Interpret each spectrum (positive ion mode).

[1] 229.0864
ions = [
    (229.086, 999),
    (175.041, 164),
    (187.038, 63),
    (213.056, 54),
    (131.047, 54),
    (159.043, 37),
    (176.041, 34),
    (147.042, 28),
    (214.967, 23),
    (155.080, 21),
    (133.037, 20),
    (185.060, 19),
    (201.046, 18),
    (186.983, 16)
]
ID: The ion is C14H13O3+. Observed at 516 s.

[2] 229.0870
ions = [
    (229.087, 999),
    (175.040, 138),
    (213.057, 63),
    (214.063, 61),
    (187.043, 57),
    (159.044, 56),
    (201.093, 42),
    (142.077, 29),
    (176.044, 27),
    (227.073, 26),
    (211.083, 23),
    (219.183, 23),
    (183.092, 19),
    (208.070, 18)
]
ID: The ion is C14H13O3+. Observed at 516 s.

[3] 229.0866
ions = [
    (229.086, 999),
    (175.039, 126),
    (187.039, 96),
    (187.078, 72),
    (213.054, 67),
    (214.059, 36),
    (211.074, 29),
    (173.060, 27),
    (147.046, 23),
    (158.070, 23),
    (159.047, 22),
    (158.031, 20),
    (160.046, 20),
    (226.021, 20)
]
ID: The ion is C14H13O3+. Observed at 517 s.

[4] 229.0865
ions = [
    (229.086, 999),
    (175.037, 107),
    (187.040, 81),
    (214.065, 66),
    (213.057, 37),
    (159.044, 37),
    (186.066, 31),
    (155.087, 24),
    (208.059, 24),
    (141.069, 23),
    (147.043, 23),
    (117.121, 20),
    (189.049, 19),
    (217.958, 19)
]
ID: The ion is C14H13O3+. Observed at 519 s.

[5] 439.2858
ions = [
    (313.278, 999),
    (183.043, 572),
    (421.273, 290, "C21H42O6P+"),
    (127.016, 193, "C2H8O4P+"),
    (314.282, 182),
    (155.010, 169, "C3H8O5P+"),
    (313.240, 158, "C18H33O4+"),
    (409.969, 85),
    (201.057, 82),
    (422.286, 82),
    (84.933, 74),
    (233.194, 69),
    (315.281, 65),
    (183.003, 61)
]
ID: Best ion formula, uncertain: C21H44O7P+. This scan alone may not settle the call. Estimated probability 0.80. Observed at 522 s.
Structure candidates for C21H43O7P [M+H]+, most likely first: CCCCCCCCCCCCCCCC(=O)OCC(O)COP(=O)(O)OCC (0.35); CCCCCCCCCCCCCCCC(=O)OCC(O)COP(=O)(OC)OC (0.12); something else (0.53)

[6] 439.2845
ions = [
    (183.042, 999, "C5H12O5P+"),
    (313.276, 778, "C19H37O3+"),
    (314.283, 180),
    (421.273, 159, "C21H42O6P+"),
    (337.206, 138),
    (98.985, 99, "H4O4P+"),
    (396.215, 83),
    (356.213, 81),
    (393.227, 81),
    (149.134, 78, "C11H17+"),
    (339.283, 74),
    (344.392, 72),
    (368.893, 68),
    (355.219, 66)
]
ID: Tentatively CCCCCCCCCCCCCCCC(=O)OCC(O)COP(=O)(O)OCC or a related isomer (C21H43O7P, [M+H]+). This scan alone may not settle the call. Estimated probability 0.62. Observed at 523 s.
Structure candidates for C21H43O7P [M+H]+, most likely first: CCCCCCCCCCCCCCCC(=O)OCC(O)COP(=O)(O)OCC (0.62); CCCCCCCCCCCCCCCC(=O)OCC(O)COP(=O)(OC)OC (0.03); something else (0.35)

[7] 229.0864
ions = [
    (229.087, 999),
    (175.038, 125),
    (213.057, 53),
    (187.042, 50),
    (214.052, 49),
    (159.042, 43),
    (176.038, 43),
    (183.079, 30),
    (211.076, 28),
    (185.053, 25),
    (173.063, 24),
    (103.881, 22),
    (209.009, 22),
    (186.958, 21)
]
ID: The ion is C14H13O3+. Observed at 527 s.

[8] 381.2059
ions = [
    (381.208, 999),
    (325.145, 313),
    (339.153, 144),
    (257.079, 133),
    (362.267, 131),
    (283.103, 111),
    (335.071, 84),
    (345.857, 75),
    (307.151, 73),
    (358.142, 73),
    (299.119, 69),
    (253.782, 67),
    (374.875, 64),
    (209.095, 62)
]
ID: Best ion formula, uncertain: C24H29O4+. This scan alone may not settle the call. Observed at 531 s.

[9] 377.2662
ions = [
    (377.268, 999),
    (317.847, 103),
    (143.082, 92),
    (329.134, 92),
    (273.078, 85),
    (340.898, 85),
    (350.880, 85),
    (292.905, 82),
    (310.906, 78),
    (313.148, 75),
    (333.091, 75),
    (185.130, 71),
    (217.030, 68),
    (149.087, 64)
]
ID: The ion is C21H38NaO4+. This ion alone may not settle the call. Observed at 533 s.

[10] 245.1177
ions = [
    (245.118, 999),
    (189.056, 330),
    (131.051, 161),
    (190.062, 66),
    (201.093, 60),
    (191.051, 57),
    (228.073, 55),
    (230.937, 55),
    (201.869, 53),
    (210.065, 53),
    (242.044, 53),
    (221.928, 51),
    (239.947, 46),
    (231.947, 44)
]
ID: Tentatively Osthole, COc1ccc2ccc(=O)oc2c1CC=C(C)C or a related isomer (C15H16O3, [M+H]+). Observed at 535 s.

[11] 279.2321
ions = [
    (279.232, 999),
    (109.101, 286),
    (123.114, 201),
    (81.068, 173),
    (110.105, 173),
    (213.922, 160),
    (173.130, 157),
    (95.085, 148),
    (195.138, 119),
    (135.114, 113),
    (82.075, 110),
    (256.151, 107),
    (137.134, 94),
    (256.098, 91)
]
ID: The ion is C18H31O2+. Observed at 536 s.

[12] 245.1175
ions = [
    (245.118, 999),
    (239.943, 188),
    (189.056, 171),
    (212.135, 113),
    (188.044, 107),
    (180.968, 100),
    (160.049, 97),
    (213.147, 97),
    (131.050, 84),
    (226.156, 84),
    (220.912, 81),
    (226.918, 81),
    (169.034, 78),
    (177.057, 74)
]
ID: Best ion formula, uncertain: C15H17O3+. This scan alone may not settle the call. Observed at 541 s.

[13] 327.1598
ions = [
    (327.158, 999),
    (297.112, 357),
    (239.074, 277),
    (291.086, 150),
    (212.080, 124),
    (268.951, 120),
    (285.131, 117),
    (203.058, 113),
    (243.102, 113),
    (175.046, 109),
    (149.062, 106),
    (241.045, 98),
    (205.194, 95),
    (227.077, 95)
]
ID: Best ion formula, uncertain: C20H23O4+. Observed at 543 s.

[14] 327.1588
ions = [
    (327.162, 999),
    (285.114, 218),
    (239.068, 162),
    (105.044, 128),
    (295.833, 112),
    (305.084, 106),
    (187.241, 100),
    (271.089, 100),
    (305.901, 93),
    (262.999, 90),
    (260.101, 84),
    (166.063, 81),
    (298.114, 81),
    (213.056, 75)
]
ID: Best ion formula, uncertain: C20H23O4+. Observed at 545 s.

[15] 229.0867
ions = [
    (229.087, 999, "C14H13O3+ precursor"),
    (175.040, 157, "C10H7O3+"),
    (187.039, 55, "C11H7O3+"),
    (214.066, 48),
    (211.075, 34, "C14H11O2+"),
    (213.059, 23),
    (176.049, 19),
    (169.064, 18, "C12H9O+"),
    (159.047, 18),
    (187.073, 17),
    (201.092, 16, "C13H13O2+"),
    (219.059, 16),
    (208.061, 15),
    (214.044, 15)
]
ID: C14H13O3+; most likely C14H12O3 as [M+H]+. No structure assigned. Likely class: Coumarins and derivatives. Estimated probability 0.90. Observed at 545 s.
Structure candidates, most likely first: Seselin, CC1(C)C=Cc2c(ccc3ccc(=O)oc23)O1 as [M+H]+ (0.24); 2,2-dimethylpyrano[2,3-b]chromen-5-one, CC1(C)C=Cc2c(oc3ccccc3c2=O)O1 as [M+H]+ (0.09); Marmesin, CC(C)(O)C1Cc2cc3ccc(=O)oc3cc2O1 as [M+H-H2O]+ (0.09); 2,2-dimethylpyrano[3,2-c]chromen-5-one, CC1(C)C=Cc2c(c3ccccc3oc2=O)O1 as [M+H]+ (0.06); something else (0.52)

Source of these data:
Organism: Citrus sinensis
Mass spectrometer: maXis 4G
Preparation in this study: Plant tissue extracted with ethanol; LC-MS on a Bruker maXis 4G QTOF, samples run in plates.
Hlb disease rating: 2.5
Strain: Parson Brown
Genotype: rootstock: Sour Orange
Health: Survivor
Material: Budwood
Project: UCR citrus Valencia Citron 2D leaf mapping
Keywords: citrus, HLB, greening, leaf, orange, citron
